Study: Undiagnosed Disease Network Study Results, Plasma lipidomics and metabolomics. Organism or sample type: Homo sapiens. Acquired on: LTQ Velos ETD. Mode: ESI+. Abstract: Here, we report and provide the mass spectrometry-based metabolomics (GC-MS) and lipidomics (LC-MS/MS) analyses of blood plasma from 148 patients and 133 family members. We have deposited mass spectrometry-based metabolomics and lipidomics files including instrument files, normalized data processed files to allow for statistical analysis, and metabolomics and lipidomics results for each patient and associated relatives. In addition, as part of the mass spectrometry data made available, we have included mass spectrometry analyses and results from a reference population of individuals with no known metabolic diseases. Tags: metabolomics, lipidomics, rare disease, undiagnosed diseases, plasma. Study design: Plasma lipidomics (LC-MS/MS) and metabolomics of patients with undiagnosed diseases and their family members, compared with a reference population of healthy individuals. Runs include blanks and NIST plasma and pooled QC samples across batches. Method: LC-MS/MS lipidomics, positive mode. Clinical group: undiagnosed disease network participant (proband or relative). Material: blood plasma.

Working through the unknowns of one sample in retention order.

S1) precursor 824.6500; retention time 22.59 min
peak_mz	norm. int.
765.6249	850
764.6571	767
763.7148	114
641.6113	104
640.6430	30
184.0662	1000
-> Tentative composition C48H91NO7P+. This scan alone may not settle the call.

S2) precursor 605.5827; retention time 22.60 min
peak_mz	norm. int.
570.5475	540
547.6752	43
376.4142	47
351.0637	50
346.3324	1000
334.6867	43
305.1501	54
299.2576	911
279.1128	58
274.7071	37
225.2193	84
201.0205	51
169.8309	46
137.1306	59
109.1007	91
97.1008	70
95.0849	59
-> Losses from the precursor: H2O + NH3 to 570.5475. Fragments with one fitting formula: 109.1007 C8H13+, 97.1008 C7H13+, 95.0849 C7H11+. Formula: undetermined. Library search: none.

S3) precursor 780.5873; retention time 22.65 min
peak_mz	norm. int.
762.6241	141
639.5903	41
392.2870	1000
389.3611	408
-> Tentative composition C45H83NO7P+.

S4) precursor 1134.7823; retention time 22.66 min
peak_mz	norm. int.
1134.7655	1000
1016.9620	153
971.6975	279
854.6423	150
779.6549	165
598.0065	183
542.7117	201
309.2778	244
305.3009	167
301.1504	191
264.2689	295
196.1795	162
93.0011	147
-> The ion is C60H112NO18+. This scan alone may not settle the call.

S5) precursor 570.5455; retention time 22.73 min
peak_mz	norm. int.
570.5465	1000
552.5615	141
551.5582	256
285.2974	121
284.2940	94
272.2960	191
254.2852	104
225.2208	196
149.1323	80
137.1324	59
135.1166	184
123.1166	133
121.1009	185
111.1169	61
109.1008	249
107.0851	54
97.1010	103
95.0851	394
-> Fragments with one fitting formula: 149.1323 C11H17+, 137.1324 C10H17+, 135.1166 C10H15+, 123.1166 C9H15+, 121.1009 C9H13+, 111.1169 C8H15+, 109.1008 C8H13+, 107.0851 C8H11+, 97.1010 C7H13+, 95.0851 C7H11+. Formula: undetermined. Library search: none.

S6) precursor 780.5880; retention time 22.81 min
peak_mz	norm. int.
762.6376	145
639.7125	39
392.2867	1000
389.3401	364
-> Tentative composition C45H83NO7P+.

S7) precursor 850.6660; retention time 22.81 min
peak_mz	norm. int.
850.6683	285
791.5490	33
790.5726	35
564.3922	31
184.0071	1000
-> The ion is C50H93NO7P+. This scan alone may not settle the call.

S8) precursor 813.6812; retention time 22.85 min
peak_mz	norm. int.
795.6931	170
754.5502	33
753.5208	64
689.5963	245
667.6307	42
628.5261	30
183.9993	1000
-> Tentative composition C47H94N2O6P+. This scan alone may not settle the call.
Peak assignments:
m/z 183.9993 C3H7NO6P+

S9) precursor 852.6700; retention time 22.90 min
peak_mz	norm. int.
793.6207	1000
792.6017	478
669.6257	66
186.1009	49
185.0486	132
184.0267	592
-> Tentative composition C50H93NO7P+. The selected precursor is its M+2 isotope peak.

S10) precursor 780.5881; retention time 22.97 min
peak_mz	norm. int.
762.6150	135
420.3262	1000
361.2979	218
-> Tentative composition C45H83NO7P+.
Peak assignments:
m/z 420.3262 C29H42NO+
m/z 361.2979 C23H39NO2+•

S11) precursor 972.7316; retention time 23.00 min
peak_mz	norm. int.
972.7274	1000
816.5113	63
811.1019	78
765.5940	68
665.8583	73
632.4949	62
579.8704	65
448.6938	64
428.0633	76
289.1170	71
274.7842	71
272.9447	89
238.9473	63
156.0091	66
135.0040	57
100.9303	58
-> Tentative composition C54H102NO13+. This scan alone may not settle the call.

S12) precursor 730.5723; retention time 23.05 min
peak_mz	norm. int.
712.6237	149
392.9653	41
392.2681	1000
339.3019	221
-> Tentative composition C41H81NO7P+.

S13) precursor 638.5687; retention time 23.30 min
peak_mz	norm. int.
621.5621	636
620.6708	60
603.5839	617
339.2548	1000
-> The ion is C39H76NO5+. This scan alone may not settle the call. Much of the strong signal is not assigned to this ion.

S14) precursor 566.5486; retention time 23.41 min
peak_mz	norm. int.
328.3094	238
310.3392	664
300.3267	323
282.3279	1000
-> Tentative composition C36H72NO3+. This scan alone may not settle the call.

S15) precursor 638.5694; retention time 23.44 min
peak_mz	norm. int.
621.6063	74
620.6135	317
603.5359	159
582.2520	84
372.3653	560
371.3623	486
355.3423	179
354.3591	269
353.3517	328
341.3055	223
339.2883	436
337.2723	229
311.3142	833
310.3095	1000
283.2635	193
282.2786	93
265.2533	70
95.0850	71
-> Tentative composition C39H76NO5+.
